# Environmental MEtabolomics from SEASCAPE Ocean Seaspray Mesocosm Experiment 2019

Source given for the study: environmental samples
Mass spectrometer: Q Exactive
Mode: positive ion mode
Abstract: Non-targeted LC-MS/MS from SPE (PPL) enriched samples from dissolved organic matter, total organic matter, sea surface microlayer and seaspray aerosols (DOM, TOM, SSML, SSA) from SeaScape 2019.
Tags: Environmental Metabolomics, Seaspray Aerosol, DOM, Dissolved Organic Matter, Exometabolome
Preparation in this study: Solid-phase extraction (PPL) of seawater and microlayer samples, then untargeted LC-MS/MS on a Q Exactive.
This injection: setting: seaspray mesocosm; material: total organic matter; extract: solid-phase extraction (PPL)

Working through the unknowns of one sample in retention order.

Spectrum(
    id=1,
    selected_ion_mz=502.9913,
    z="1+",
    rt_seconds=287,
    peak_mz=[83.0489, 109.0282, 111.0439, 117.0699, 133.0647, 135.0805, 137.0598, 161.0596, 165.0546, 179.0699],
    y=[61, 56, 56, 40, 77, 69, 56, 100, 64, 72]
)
Low-mass fragments fit 137.0598 C8H9O2+, 135.0805 C9H11O+, 117.0699 C9H9+, 111.0439 C6H7O2+, 109.0282 C6H5O2+, 83.0489 C5H7O+. Formula candidates: C15H12NaO18+ 0.09. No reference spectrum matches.

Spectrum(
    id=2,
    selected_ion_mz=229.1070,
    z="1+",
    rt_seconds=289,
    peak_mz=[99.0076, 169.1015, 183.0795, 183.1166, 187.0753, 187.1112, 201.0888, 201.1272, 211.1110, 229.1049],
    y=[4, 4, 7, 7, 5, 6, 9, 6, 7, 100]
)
Low-mass fragments fit 99.0076 C4H3O3+. No formula scored well. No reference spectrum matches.

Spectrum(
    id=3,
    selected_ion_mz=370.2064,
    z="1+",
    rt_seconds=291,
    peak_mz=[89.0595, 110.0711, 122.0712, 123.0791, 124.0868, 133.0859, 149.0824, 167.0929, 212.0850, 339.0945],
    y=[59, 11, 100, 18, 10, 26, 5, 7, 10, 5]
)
Ion formula probably C15H32NO9+. This scan alone may not settle the call.

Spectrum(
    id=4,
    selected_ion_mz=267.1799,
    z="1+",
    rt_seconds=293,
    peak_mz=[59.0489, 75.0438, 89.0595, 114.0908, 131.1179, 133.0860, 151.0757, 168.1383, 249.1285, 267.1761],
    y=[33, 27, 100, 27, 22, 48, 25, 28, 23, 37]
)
Likely formula C12H26O6 ([M+H]+, ion C12H27O6+).

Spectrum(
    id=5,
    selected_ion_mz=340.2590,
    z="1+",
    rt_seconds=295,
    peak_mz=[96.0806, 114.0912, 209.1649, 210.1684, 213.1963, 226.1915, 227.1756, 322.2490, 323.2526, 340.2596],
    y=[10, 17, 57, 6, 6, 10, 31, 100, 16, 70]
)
Likely O=C1CCCCCNC(=O)CCCCCNC(=O)CCCCCN1 (C18H33N3O3, [M+H]+). Class: Lactams. Confidence 0.74.
Possible structures for C18H33N3O3 [M+H]+ (probability): O=C1CCCCCNC(=O)CCCCCNC(=O)CCCCCN1: 0.74; not listed: 0.26
Assigned peaks: 96.0806 = C6H10N+; 114.0912 = C6H12NO+; 209.1649 = C12H21N2O+ (loss of C6H13NO2); 213.1963 = C12H25N2O+ (loss of C6H9NO2); 226.1915 = C12H24N3O+ (loss of C6H10O2); 227.1756 = C12H23N2O2+ (loss of C6H11NO); 322.2490 = C18H32N3O2+ (loss of H2O); 340.2596 = C18H34N3O3+ (precursor)

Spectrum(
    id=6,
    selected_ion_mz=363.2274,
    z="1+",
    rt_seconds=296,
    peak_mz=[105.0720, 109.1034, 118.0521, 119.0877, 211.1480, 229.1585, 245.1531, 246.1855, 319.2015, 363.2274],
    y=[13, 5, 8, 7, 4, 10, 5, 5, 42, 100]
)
Ion formula probably C20H31N2O4+. Confidence 0.79.
Assigned peaks: 118.0521 = C7H6N2+•; 211.1480 = C16H19+ (loss of C4H12N2O4); 229.1585 = C16H21O+ (loss of C4H10N2O3); 245.1531 = C16H21O2+ (loss of C4H10N2O2); 246.1855 = C16H24NO+ (loss of C4H7NO3); 319.2015 = C18H27N2O3+ (loss of C2H4O); 363.2274 = C20H31N2O4+ (precursor)

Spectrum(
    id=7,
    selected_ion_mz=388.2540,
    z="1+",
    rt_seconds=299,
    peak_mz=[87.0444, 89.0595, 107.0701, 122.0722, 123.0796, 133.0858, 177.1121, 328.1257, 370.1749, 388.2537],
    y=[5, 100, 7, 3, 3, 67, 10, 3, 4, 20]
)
Likely Octaethylene glycol, OCCOCCOCCOCCOCCOCCOCCOCCO (C16H34O9, [M+NH4]+). Class: Organooxygen compounds. Confidence 0.89.
Possible structures for C16H34O9 [M+NH4]+ (probability): Octaethylene glycol, OCCOCCOCCOCCOCCOCCOCCOCCO: 0.89; not listed: 0.11
Assigned peaks: 87.0444 = C4H7O2+; 89.0595 = C4H9O2+ (piece *CCOCCO); 107.0701 = C4H11O3+ (piece *OCCOCCO); 133.0858 = C6H13O3+ (piece *CCOCCOCCO); 177.1121 = C8H17O4+ (piece *CCOCCOCCOCCO); 388.2537 = C16H38NO9+ (precursor)

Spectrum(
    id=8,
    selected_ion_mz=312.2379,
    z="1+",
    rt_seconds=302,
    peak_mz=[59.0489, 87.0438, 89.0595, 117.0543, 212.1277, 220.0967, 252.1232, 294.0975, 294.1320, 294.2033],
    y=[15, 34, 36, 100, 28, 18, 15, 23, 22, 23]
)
Low-mass fragments fit 89.0595 C4H9O2+, 87.0438 C4H7O2+, 59.0489 C3H7O+. Commonly read as 89.0595 (polyethylene glycol unit), though other structures fit. No formula scored well. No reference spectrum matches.

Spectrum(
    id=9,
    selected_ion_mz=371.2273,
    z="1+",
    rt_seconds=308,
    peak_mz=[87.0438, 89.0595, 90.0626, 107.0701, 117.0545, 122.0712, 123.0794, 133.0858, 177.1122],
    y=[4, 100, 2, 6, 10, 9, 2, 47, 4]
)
Likely Octaethylene glycol, OCCOCCOCCOCCOCCOCCOCCOCCO (C16H34O9, [M+H]+). Class: Organooxygen compounds. Confidence 0.77.
Possible structures for C16H34O9 [M+H]+ (probability): Octaethylene glycol, OCCOCCOCCOCCOCCOCCOCCOCCO: 0.77; not listed: 0.23
Assigned peaks: 87.0438 = C4H7O2+; 89.0595 = C4H9O2+ (piece *CCOCCO); 107.0701 = C4H11O3+ (piece *OCCOCCO); 117.0545 = C5H9O3+; 133.0858 = C6H13O3+ (piece *CCOCCOCCO); 177.1122 = C8H17O4+ (piece *CCOCCOCCOCCO)

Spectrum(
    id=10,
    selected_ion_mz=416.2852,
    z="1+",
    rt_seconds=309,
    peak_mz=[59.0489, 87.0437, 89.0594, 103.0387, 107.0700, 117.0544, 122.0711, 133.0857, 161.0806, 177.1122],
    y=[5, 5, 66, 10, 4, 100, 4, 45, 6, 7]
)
Likely formula C18H38O9 ([M+NH4]+, ion C18H42NO9+). Confidence 0.84.
Assigned peaks: 59.0489 = C3H7O+; 87.0437 = C4H7O2+; 89.0594 = C4H9O2+; 103.0387 = C4H7O3+; 107.0700 = C4H11O3+; 117.0544 = C5H9O3+; 133.0857 = C6H13O3+; 161.0806 = C7H13O4+; 177.1122 = C8H17O4+

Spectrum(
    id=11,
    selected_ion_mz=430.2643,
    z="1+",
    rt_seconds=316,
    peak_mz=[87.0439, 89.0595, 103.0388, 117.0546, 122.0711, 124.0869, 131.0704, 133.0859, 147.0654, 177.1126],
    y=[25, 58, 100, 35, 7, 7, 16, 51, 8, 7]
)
[M+NH4]+ of C18H36O10; best candidate, uncertain: CCOC(=O)COCCOCCOCCOCCOCCOCCOCCO. Class: Carboxylic acids and derivatives. Confidence 0.67.
Possible structures for C18H36O10 [M+NH4]+ (probability): CCOC(=O)COCCOCCOCCOCCOCCOCCOCCO: 0.67; COC(=O)CCOCCOCCOCCOCCOCCOCCOCCO: 0.05; not listed: 0.28
Assigned peaks: 87.0439 = C4H7O2+; 89.0595 = C4H9O2+; 103.0388 = C4H7O3+; 117.0546 = C5H9O3+; 131.0704 = C6H11O3+; 133.0859 = C6H13O3+; 147.0654 = C6H11O4+; 177.1126 = C8H17O4+

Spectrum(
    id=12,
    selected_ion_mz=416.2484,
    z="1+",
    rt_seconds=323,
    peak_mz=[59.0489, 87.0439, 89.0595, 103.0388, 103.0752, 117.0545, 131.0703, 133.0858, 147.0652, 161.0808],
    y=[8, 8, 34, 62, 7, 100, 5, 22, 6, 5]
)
[M+NH4]+ of C17H34O10; best candidate, uncertain: COC(=O)COCCOCCOCCOCCOCCOCCOCCO. Class: Carboxylic acids and derivatives. Confidence 0.69.
Possible structures for C17H34O10 [M+NH4]+ (probability): COC(=O)COCCOCCOCCOCCOCCOCCOCCO: 0.69; O=C(O)CCOCCOCCOCCOCCOCCOCCOCCO: 0.04; not listed: 0.27
Assigned peaks: 59.0489 = C3H7O+; 87.0439 = C4H7O2+; 89.0595 = C4H9O2+; 103.0388 = C4H7O3+; 103.0752 = C5H11O2+; 117.0545 = C5H9O3+; 131.0703 = C6H11O3+; 133.0858 = C6H13O3+; 147.0652 = C6H11O4+; 161.0808 = C7H13O4+

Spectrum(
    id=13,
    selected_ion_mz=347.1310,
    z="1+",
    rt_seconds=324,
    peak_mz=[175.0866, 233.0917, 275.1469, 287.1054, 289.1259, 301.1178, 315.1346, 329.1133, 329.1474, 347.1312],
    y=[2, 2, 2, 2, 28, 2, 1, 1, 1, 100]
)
Ion formula probably C13H24NaO9+. Confidence 0.65.
Possible structures for C13H24O9 [M+Na]+ (probability): COC(=O)COCCOCCOCCOCCOCC(=O)O: 0.46; not listed: 0.54
Assigned peaks: 275.1469 = C11H24NaO6+ (loss of C2O3); 289.1259 = C11H22NaO7+ (loss of C2H2O2); 347.1312 = C13H24NaO9+ (precursor)

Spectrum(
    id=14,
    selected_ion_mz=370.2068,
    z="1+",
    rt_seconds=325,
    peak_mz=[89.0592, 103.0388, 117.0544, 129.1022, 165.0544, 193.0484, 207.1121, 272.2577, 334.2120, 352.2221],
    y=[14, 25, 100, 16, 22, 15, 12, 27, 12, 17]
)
Likely formula C15H28O9 ([M+NH4]+, ion C15H32NO9+). This scan alone may not settle the call. Confidence 0.89.
Assigned peaks: 89.0592 = C4H9O2+; 103.0388 = C4H7O3+; 117.0544 = C5H9O3+; 165.0544 = C9H9O3+; 193.0484 = C10H9O4+ (loss of C5H23NO5)

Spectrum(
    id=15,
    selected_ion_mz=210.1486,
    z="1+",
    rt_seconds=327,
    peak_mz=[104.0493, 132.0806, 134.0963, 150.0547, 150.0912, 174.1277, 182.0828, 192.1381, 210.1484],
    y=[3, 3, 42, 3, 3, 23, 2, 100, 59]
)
Likely 1-[N-(2-hydroxypropyl)anilino]propan-2-ol, CC(O)CN(CC(C)O)c1ccccc1 (C12H19NO2, [M+H]+). Class: Organonitrogen compounds. Confidence 0.71.
Possible structures for C12H19NO2 [M+H]+ (probability): 1-[N-(2-hydroxypropyl)anilino]propan-2-ol, CC(O)CN(CC(C)O)c1ccccc1: 0.71; 1-[2-(2-hydroxypropylamino)phenyl]propan-2-ol, CC(O)CNc1ccccc1CC(C)O: 0.04; not listed: 0.25
Assigned peaks: 134.0963 = C9H12N+ (loss of C3H8O2); 174.1277 = C12H16N+ (loss of 2 H2O); 192.1381 = C12H18NO+ (loss of H2O); 210.1484 = C12H20NO2+ (precursor)

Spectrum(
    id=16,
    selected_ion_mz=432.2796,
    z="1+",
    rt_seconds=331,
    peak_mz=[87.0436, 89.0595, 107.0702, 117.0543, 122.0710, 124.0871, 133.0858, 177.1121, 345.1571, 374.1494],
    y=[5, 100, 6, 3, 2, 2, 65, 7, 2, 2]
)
Likely Nonaethylene glycol, OCCOCCOCCOCCOCCOCCOCCOCCOCCO (C18H38O10, [M+NH4]+). Class: Organooxygen compounds. Confidence 0.85.
Possible structures for C18H38O10 [M+NH4]+ (probability): Nonaethylene glycol, OCCOCCOCCOCCOCCOCCOCCOCCOCCO: 0.85; not listed: 0.15
Assigned peaks: 87.0436 = C4H7O2+; 89.0595 = C4H9O2+ (piece *CCOCCO); 107.0702 = C4H11O3+ (piece *OCCOCCO); 133.0858 = C6H13O3+ (piece *CCOCCOCCO); 177.1121 = C8H17O4+ (piece *CCOCCOCCOCCO)

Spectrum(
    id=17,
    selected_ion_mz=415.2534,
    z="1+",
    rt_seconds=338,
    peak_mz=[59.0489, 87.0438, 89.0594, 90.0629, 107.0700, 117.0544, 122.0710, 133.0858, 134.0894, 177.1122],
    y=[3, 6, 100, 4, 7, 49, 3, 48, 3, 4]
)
Likely Nonaethylene glycol, OCCOCCOCCOCCOCCOCCOCCOCCOCCO (C18H38O10, [M+H]+). Class: Organooxygen compounds. Confidence 0.79.
Possible structures for C18H38O10 [M+H]+ (probability): Nonaethylene glycol, OCCOCCOCCOCCOCCOCCOCCOCCOCCO: 0.79; not listed: 0.21
Assigned peaks: 87.0438 = C4H7O2+; 89.0594 = C4H9O2+ (piece *CCOCCO); 107.0700 = C4H11O3+ (piece *OCCOCCO); 117.0544 = C5H9O3+; 133.0858 = C6H13O3+ (piece *CCOCCOCCO)

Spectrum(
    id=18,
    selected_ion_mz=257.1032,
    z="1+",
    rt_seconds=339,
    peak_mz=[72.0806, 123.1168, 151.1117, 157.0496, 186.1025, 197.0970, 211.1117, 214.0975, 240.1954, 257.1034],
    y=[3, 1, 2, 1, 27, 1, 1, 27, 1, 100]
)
Likely Lumiflavin, Cc1cc2nc3c(O)nc(=O)nc-3n(C)c2cc1C (C13H12N4O2, [M+H]+). Class: Pteridines and derivatives. Confidence 0.79.
Possible structures for C13H12N4O2 [M+H]+ (probability): Lumiflavin, Cc1cc2nc3c(O)nc(=O)nc-3n(C)c2cc1C: 0.79; not listed: 0.21
Assigned peaks: 186.1025 = C11H12N3+ (loss of C2HNO2); 214.0975 = C12H12N3O+ (loss of HNCO); 257.1034 = C13H13N4O2+ (precursor)

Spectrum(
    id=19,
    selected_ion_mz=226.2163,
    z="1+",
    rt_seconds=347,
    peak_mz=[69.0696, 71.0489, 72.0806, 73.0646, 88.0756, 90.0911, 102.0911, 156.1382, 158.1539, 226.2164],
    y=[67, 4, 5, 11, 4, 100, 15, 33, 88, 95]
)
Likely formula C14H27NO ([M+H]+, ion C14H28NO+). Confidence 0.89.
Assigned peaks: 69.0696 = C5H9+ (loss of C9H19NO); 72.0806 = C4H10N+ (loss of C10H18O); 73.0646 = C4H9O+ (loss of C10H19N); 90.0911 = C4H12NO+ (loss of C10H16); 102.0911 = C5H12NO+ (loss of C9H16); 156.1382 = C9H18NO+ (loss of C5H10); 158.1539 = C9H20NO+ (loss of C5H8); 226.2164 = C14H28NO+ (precursor)

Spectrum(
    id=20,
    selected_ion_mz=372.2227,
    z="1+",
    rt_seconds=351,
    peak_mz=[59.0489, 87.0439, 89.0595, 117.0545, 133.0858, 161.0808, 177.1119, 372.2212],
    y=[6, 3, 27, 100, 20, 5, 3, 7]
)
Likely COC(=O)COCCOCCOCCOCCOCCOCCO (C15H30O9, [M+NH4]+). Confidence 0.73.
Possible structures for C15H30O9 [M+NH4]+ (probability): COC(=O)COCCOCCOCCOCCOCCOCCO: 0.73; O=C(O)CCOCCOCCOCCOCCOCCOCCO: 0.05; not listed: 0.22
Assigned peaks: 59.0489 = C3H7O+; 89.0595 = C4H9O2+ (piece *CCOCCO); 117.0545 = C5H9O3+; 133.0858 = C6H13O3+ (piece *CCOCCOCCO); 161.0808 = C7H13O4+; 372.2212 = C15H34NO9+ (precursor)

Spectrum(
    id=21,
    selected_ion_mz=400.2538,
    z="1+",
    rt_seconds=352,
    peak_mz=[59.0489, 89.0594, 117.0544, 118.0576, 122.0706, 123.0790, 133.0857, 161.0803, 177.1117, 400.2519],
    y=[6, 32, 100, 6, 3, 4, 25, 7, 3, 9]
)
Likely formula C17H34O9 ([M+NH4]+, ion C17H38NO9+). Class: Carboxylic acids and derivatives. Confidence 0.86.
Possible structures for C17H34O9 [M+NH4]+ (probability): CCOCCOCCOCCOCCOCCOCCOCC(=O)OC: 0.50; CCOC(=O)CCOCCOCCOCCOCCOCCOCCO: 0.14; not listed: 0.36
Assigned peaks: 59.0489 = C3H7O+; 89.0594 = C4H9O2+; 117.0544 = C5H9O3+; 133.0857 = C6H13O3+; 161.0803 = C7H13O4+; 400.2519 = C17H38NO9+ (precursor)

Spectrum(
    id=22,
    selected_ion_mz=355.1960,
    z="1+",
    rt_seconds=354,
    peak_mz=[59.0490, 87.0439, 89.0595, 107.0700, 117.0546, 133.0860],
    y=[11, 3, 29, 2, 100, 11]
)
[M+H]+ of C15H30O9; best candidate, uncertain: COC(=O)COCCOCCOCCOCCOCCOCCO. Class: Carboxylic acids and derivatives. Confidence 0.62.
Possible structures for C15H30O9 [M+H]+ (probability): COC(=O)COCCOCCOCCOCCOCCOCCO: 0.62; not listed: 0.38
Assigned peaks: 59.0490 = C3H7O+; 89.0595 = C4H9O2+; 117.0546 = C5H9O3+; 133.0860 = C6H13O3+

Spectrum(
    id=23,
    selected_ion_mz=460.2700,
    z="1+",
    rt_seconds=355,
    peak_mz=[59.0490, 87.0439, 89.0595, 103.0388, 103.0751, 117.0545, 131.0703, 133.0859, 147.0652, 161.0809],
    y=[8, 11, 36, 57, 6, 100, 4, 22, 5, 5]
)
Low-mass fragments fit 161.0809 C7H13O4+, 133.0859 C6H13O3+, 117.0545 C5H9O3+, 103.0751 C5H11O2+, 103.0388 C4H7O3+, 89.0595 C4H9O2+, 87.0439 C4H7O2+, 59.0490 C3H7O+. Commonly read as 133.0859 (polyethylene glycol unit), 89.0595 (polyethylene glycol unit), though other structures fit. Formula candidates: C26H38NO6+ 0.31. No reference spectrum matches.

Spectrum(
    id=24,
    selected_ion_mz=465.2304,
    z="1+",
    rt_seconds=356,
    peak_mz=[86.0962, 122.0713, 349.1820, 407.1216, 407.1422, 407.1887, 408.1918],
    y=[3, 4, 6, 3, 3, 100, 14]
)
[M+Na]+ of C19H38O11; best candidate, uncertain: COC(=O)COCCOCCOCCOCCOCCOCCOCCOCCO. Class: Carboxylic acids and derivatives. Another ion of the same compound would help confirm this. Confidence 0.69.
Assigned peaks: 349.1820 = C14H30NaO8+ (loss of C5H8O3); 407.1887 = C16H32NaO10+ (loss of C3H6O)

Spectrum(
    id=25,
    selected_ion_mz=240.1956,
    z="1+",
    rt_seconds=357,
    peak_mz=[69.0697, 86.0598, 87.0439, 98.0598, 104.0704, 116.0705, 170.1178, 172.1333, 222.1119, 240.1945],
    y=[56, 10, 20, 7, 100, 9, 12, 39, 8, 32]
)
Likely formula C14H25NO2 ([M+H]+, ion C14H26NO2+). Confidence 0.84.
Possible structures for C14H25NO2 [M+H]+ (probability): CC(C)=CCN(CC=C(C)C)CCCC(=O)O (in silico): 0.11; not listed: 0.89
Assigned peaks: 69.0697 = C5H9+ (loss of C9H17NO2); 86.0598 = C4H8NO+ (loss of C10H18O); 87.0439 = C4H7O2+ (loss of C10H19N); 98.0598 = C5H8NO+ (loss of C9H18O); 104.0704 = C4H10NO2+ (loss of C10H16); 116.0705 = C5H10NO2+ (loss of C9H16); 170.1178 = C9H16NO2+ (loss of C5H10); 172.1333 = C9H18NO2+ (loss of C5H8); 240.1945 = C14H26NO2+ (precursor)

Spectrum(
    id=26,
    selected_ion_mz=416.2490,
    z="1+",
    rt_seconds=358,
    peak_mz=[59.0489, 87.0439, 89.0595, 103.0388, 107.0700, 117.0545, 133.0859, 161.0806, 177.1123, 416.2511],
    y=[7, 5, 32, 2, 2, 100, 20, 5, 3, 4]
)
Likely COC(=O)COCCOCCOCCOCCOCCOCCOCCO (C17H34O10, [M+NH4]+). Confidence 0.70.
Possible structures for C17H34O10 [M+NH4]+ (probability): COC(=O)COCCOCCOCCOCCOCCOCCOCCO: 0.70; O=C(O)CCOCCOCCOCCOCCOCCOCCOCCO: 0.04; not listed: 0.26
Assigned peaks: 59.0489 = C3H7O+; 87.0439 = C4H7O2+; 89.0595 = C4H9O2+ (piece *CCOCCO); 117.0545 = C5H9O3+; 133.0859 = C6H13O3+ (piece *CCOCCOCCO); 161.0806 = C7H13O4+; 416.2511 = C17H38NO10+ (precursor)

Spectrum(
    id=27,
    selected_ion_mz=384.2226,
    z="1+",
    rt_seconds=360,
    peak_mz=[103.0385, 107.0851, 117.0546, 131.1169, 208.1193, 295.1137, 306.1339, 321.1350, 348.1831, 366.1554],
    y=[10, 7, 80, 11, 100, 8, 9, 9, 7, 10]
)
Low-mass fragments fit 117.0546 C5H9O3+, 107.0851 C8H11+, 103.0385 C4H7O3+. No formula scored well. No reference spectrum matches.

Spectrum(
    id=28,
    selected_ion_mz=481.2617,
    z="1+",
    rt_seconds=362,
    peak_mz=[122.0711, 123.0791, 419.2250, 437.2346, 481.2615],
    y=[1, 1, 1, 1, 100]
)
[M+Na]+ of C20H42O11; best candidate, uncertain: decaethylene glycol, OCCOCCOCCOCCOCCOCCOCCOCCOCCOCCO. This scan alone may not settle the call. Confidence 0.56.
Possible structures for C20H42O11 [M+Na]+ (probability): decaethylene glycol, OCCOCCOCCOCCOCCOCCOCCOCCOCCOCCO: 0.56; not listed: 0.44
Assigned peaks: 419.2250 = C18H36NaO9+ (loss of C2H6O2); 437.2346 = C18H38NaO10+ (loss of C2H4O); 481.2615 = C20H42NaO11+ (precursor)

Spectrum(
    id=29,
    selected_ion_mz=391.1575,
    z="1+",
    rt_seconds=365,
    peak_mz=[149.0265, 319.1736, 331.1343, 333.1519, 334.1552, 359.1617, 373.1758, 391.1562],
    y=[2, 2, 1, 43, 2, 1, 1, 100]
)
Likely formula C15H28O10 ([M+Na]+, ion C15H28NaO10+). This scan alone may not settle the call. Confidence 0.90.
Possible structures for C15H28O10 [M+Na]+ (probability): COC(=O)COCCOCCOCCOCCOCCOCC(=O)O: 0.39; not listed: 0.61
Assigned peaks: 333.1519 = C13H26NaO8+ (loss of C2H2O2); 391.1562 = C15H28NaO10+ (precursor)

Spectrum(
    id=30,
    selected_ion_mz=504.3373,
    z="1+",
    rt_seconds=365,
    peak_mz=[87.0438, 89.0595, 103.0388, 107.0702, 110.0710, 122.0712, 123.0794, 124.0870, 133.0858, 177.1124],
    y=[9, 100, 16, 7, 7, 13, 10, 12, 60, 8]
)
Likely formula C22H46O11 ([M+NH4]+, ion C22H50NO11+). Class: Organooxygen compounds. Confidence 0.86.
Possible structures for C22H46O11 [M+NH4]+ (probability): CCOCCOCCOCCOCCOCCOCCOCCOCCOCCOCCO: 0.10; OCCOCCOCCOCCOCCCCOCCOCCOCCOCCOCCO: 0.07; not listed: 0.83
Assigned peaks: 87.0438 = C4H7O2+; 89.0595 = C4H9O2+; 103.0388 = C4H7O3+; 107.0702 = C4H11O3+; 123.0794 = C8H11O+; 133.0858 = C6H13O3+; 177.1124 = C8H17O4+

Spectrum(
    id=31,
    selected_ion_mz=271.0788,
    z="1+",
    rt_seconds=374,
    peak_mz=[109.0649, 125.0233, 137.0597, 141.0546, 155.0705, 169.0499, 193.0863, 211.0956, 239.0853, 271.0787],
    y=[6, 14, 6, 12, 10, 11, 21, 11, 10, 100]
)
The ion is C10H16NaO7+. This scan alone may not settle the call.

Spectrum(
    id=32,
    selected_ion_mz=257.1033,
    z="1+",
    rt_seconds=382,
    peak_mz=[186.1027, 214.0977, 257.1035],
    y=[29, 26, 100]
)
Likely Lumiflavin, Cc1cc2nc3c(O)nc(=O)nc-3n(C)c2cc1C (C13H12N4O2, [M+H]+). Class: Pteridines and derivatives. Confidence 0.80.
Possible structures for C13H12N4O2 [M+H]+ (probability): Lumiflavin, Cc1cc2nc3c(O)nc(=O)nc-3n(C)c2cc1C: 0.80; not listed: 0.20
Assigned peaks: 186.1027 = C11H12N3+ (loss of C2HNO2); 214.0977 = C12H12N3O+ (loss of HNCO); 257.1035 = C13H13N4O2+ (precursor)

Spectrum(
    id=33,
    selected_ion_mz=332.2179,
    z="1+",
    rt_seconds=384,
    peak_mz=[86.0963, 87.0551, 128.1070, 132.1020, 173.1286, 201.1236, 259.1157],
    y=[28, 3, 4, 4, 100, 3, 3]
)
[M+H]+ of C15H29N3O5; a weak lead is Ser-Ile-Leu, CCC(C)C(NC(=O)C(N)CO)C(=O)NC(CC(C)C)C(=O)O or something close to it. Class: Carboxylic acids and derivatives. Confidence 0.51.
Possible structures for C15H29N3O5 [M+H]+ (probability): Ser-Ile-Ile, CCC(C)C(NC(=O)C(NC(=O)C(N)CO)C(C)CC)C(=O)O: 0.16; Ser-Ile-Leu, CCC(C)C(NC(=O)C(N)CO)C(=O)NC(CC(C)C)C(=O)O: 0.10; Ser-Leu-Leu, CC(C)CC(NC(=O)C(CC(C)C)NC(=O)C(N)CO)C(=O)O: 0.04; Ser-Leu-Ile, CCC(C)C(NC(=O)C(CC(C)C)NC(=O)C(N)CO)C(=O)O: 0.04; not listed: 0.66
Assigned peaks: 86.0963 = C5H12N+; 128.1070 = C7H14NO+; 132.1020 = C6H14NO2+; 173.1286 = C8H17N2O2+ (loss of C7H13NO3)

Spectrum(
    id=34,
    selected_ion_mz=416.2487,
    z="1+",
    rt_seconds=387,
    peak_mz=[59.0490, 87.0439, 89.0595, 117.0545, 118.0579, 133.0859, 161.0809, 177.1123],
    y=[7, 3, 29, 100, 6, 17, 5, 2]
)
Likely COC(=O)COCCOCCOCCOCCOCCOCCOCCO (C17H34O10, [M+NH4]+). Confidence 0.70.
Possible structures for C17H34O10 [M+NH4]+ (probability): COC(=O)COCCOCCOCCOCCOCCOCCOCCO: 0.70; O=C(O)CCOCCOCCOCCOCCOCCOCCOCCO: 0.04; not listed: 0.26
Assigned peaks: 59.0490 = C3H7O+; 89.0595 = C4H9O2+ (piece *CCOCCO); 117.0545 = C5H9O3+; 133.0859 = C6H13O3+ (piece *CCOCCOCCO); 161.0809 = C7H13O4+
